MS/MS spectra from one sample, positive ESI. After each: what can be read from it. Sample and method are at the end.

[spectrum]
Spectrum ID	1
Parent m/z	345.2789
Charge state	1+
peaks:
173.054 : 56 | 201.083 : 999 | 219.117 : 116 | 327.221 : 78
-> Best ion formula, uncertain: C23H37O2+. This scan alone may not settle the call. Some main peaks are unassigned, so the spectrum may be mixed. Elutes at 29.9 min.

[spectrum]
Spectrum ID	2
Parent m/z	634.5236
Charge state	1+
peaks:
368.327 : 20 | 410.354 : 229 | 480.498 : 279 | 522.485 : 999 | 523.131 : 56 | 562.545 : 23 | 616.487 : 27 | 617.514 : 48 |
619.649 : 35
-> Reads as inorganic or metal-containing ion. This scan alone may not settle the call. Elutes at 30.1 min.

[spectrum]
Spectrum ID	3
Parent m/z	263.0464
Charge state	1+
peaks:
107.049 : 32 C7H7O+ | 132.138 : 13 | 155.086 : 19 C12H11+ | 165.070 : 173 C13H9+ (H3PO4 lost) | 169.005 : 16 C7H6O3P+ (C6H6O lost) | 181.065 : 22 C13H9O+ (H3O3P lost) | 182.073 : 7 | 183.080 : 282 C13H11O+ (HPO3 lost) |
185.000 : 9 | 193.076 : 26 | 245.036 : 26 C13H10O3P+ (H2O lost) | 263.047 : 999 C13H12O4P+ (precursor)
-> C13H12O4P+; most likely C13H11O4P as [M+H]+. No structure assigned. Elutes at 30.3 min.
Chance of each structure for C13H11O4P [M+H]+: 9H-fluoren-1-yl dihydrogen phosphate, O=P(O)(O)Oc1cccc2c1Cc1ccccc1-2 0.17; 11-hydroxy-5H-benzo[d][1,3,2]benzodioxaphosphocine 11-oxide, O=P1(O)Oc2ccccc2Cc2ccccc2O1 0.08; O=P1(O)Oc2ccccc2C(c2ccccc2)O1 (in silico) 0.04; not listed 0.71

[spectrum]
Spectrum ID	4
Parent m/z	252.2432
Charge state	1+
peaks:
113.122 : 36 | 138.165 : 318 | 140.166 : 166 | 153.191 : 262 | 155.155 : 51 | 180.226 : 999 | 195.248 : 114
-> The ion is C15H30N3+. This scan alone may not settle the call. Some main peaks are unassigned, so the spectrum may be mixed. Elutes at 30.1 min.

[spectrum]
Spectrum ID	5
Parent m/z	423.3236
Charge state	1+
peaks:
95.085 : 240 C7H11+ | 97.101 : 118 C7H13+ | 98.096 : 109 | 107.085 : 82 C8H11+ | 109.101 : 335 C8H13+ | 111.080 : 40 C7H11O+ | 111.117 : 95 C8H15+ | 121.028 : 43 C7H5O2+ |
121.101 : 147 C9H13+ | 123.117 : 283 C9H15+ | 135.080 : 165 C9H11O+ | 135.117 : 61 C10H15+ | 137.096 : 114 C9H13O+ | 137.132 : 124 C10H17+ | 139.112 : 58 C9H15O+ | 140.108 : 47 |
140.143 : 763 | 149.060 : 170 C9H9O2+ | 149.095 : 40 | 149.132 : 60 C11H17+ | 151.147 : 65 C11H19+ | 163.111 : 59 C11H15O+ | 165.164 : 50 C12H21+ | 175.112 : 42 C12H15O+ |
175.148 : 46 C13H19+ | 177.128 : 50 C12H17O+ | 271.170 : 111 | 297.164 : 41 | 311.157 : 59 | 311.183 : 56 | 339.233 : 50 | 366.375 : 64 |
367.239 : 287 | 391.367 : 77 | 405.374 : 95 | 423.321 : 999 C27H44NaO2+ (precursor)
-> C27H44NaO2+; most likely C27H44O2 as [M+Na]+. No structure assigned. This ion alone may not settle the call. Elutes at 30.4 min.

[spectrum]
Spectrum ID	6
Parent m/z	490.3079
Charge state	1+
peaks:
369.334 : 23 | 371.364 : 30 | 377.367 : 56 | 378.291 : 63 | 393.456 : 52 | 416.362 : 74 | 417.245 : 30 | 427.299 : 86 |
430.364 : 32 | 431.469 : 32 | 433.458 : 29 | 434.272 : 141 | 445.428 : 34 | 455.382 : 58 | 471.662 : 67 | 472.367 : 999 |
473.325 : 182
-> Best ion formula, uncertain: C28H45NO4P+. This ion alone may not settle the call. Some main peaks are unassigned, so the spectrum may be mixed. Elutes at 30.2 min.

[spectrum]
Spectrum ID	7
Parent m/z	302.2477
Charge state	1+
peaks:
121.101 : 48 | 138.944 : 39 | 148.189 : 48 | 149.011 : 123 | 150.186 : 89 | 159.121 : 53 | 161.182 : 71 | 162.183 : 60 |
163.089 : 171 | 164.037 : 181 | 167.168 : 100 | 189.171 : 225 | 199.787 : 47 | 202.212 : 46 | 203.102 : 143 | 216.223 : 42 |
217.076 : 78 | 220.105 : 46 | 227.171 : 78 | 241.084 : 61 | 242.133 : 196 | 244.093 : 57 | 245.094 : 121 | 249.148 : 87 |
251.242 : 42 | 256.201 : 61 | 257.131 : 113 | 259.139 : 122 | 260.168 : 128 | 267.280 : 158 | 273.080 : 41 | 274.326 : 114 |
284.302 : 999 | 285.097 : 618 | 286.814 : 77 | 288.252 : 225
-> Best ion formula, uncertain: C20H32NO+. Elutes at 30.5 min.

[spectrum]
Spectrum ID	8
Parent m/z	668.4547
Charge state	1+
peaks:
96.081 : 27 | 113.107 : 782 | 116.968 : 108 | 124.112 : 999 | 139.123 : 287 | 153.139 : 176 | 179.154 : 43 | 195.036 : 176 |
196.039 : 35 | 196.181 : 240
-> Fragments with one fitting formula: 153.139 C9H17N2+, 139.123 C8H15N2+, 124.112 C8H14N+, 113.107 C6H13N2+. Elutes at 30.3 min.

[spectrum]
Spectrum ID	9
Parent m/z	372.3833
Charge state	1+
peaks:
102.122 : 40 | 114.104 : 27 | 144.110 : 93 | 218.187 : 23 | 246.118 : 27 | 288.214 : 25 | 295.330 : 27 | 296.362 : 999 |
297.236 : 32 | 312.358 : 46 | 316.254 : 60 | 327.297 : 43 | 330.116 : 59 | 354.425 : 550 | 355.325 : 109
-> Best ion formula, uncertain: C23H50NO2+. Elutes at 30.4 min.

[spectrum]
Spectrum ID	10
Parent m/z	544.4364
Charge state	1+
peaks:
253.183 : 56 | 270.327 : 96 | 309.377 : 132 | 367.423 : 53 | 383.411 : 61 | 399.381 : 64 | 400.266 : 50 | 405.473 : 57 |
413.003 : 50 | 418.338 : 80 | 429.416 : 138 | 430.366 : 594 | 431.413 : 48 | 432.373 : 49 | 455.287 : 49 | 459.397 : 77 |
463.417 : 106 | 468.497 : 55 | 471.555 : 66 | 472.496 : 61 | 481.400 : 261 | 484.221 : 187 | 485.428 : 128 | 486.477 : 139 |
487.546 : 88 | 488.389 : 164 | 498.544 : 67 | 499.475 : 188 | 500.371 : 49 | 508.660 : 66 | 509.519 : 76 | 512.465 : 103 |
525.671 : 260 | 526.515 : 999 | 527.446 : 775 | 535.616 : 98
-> Best ion formula, uncertain: C34H58NO4+. Some main peaks are unassigned, so the spectrum may be mixed. Elutes at 30.6 min.

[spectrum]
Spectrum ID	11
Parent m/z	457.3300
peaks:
95.086 : 40 | 97.101 : 24 | 109.101 : 119 C8H13+ | 123.116 : 38 | 125.096 : 28 | 135.080 : 72 C9H11O+ | 139.075 : 46 C8H11O2+ | 149.059 : 63 C9H9O2+ |
149.095 : 21 | 149.132 : 72 C11H17+ | 151.112 : 23 | 151.148 : 83 C11H19+ | 153.090 : 53 C9H13O2+ | 167.142 : 72 C11H19O+ | 177.165 : 21 | 182.845 : 21 |
191.142 : 44 C13H19O+ | 195.138 : 999 C12H19O2+ | 247.168 : 65 C16H23O2+ | 249.149 : 23 | 271.132 : 42 C17H19O3+ | 371.294 : 38 | 399.281 : 22 | 401.224 : 478 |
439.317 : 39 | 439.354 : 26 | 440.353 : 29
-> Best ion formula, uncertain: C29H45O4+. This scan alone may not settle the call. Elutes at 30.5 min.

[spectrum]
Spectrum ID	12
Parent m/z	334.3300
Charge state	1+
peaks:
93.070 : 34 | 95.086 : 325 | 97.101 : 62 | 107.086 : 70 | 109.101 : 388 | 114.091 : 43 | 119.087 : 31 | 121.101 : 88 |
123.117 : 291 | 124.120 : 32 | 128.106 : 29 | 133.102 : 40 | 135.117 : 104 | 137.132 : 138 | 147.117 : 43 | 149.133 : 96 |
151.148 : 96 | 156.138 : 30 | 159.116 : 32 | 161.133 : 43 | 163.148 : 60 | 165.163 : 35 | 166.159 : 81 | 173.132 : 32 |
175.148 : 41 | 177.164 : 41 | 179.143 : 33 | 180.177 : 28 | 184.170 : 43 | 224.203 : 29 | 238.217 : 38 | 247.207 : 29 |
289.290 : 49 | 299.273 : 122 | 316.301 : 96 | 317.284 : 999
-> Fragments with one fitting formula: 123.117 C9H15+, 121.101 C9H13+, 109.101 C8H13+, 107.086 C8H11+, 97.101 C7H13+, 95.086 C7H11+. Elutes at 30.0 min.

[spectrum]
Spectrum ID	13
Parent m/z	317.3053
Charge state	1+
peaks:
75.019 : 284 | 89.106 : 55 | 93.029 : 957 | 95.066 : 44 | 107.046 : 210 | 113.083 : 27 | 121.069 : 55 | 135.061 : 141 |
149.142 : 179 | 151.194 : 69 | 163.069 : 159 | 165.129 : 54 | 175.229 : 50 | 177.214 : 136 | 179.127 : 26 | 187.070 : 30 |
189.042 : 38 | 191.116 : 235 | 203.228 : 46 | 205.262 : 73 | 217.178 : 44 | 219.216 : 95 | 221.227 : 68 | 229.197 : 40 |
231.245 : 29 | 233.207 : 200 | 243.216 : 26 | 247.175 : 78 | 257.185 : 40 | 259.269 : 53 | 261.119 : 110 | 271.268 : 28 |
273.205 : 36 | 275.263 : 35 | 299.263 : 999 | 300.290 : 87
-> Best ion formula, uncertain: C19H41O3+. This scan alone may not settle the call. Some main peaks are unassigned, so the spectrum may be mixed. Elutes at 29.9 min.

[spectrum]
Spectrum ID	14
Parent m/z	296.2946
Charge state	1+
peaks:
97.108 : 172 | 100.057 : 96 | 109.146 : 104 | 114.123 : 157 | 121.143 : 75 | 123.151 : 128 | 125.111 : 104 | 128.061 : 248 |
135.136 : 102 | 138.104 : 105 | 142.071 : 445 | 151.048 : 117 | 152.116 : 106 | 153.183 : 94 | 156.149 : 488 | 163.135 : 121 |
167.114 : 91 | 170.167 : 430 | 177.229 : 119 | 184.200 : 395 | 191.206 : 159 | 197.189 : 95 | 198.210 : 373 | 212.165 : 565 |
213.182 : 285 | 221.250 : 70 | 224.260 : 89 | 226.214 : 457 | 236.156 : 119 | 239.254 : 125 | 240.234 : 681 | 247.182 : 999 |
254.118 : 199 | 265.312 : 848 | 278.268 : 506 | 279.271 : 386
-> Best ion formula, uncertain: C19H38NO+. This scan alone may not settle the call. Some main peaks are unassigned, so the spectrum may be mixed. Elutes at 29.9 min.

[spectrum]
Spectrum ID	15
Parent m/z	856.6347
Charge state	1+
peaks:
199.135 : 622 C14H17N+• | 227.163 : 999 C13H23O3+ | 243.160 : 24 | 271.223 : 38 | 331.229 : 46 | 359.284 : 57 | 769.635 : 31 | 838.628 : 36 |
839.671 : 141 | 856.644 : 23 C44H90NO14+ (precursor)
-> Best ion formula, uncertain: C44H90NO14+. This scan alone may not settle the call. Elutes at 30.1 min.

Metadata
Organism: Homo sapiens
Acquired on: LTQ Orbitrap Velos
Treatment: mock infection
Time: 36 h
Material: primary human airway epithelial cells
Method: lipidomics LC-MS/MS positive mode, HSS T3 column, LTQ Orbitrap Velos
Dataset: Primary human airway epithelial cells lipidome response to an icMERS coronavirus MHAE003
